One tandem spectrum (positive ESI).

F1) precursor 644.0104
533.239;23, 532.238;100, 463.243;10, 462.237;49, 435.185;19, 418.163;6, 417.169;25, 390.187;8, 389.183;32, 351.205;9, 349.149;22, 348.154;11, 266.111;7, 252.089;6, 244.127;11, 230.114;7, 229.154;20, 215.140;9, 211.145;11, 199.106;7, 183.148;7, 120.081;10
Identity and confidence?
Low-mass fragments fit 120.081 C8H10N+. Retention 354 s.

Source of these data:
Organism: Staphylococcus aureus
MS platform: maXis
Run details: treatment: monoculture; material: culture XAD16 extract; medium: BHI with XAD16; setting: anaerobic; extract: methanol-water (4:1); strain: JE2; method: C18 reversed phase, maXis Q-TOF, ESI positive
Project: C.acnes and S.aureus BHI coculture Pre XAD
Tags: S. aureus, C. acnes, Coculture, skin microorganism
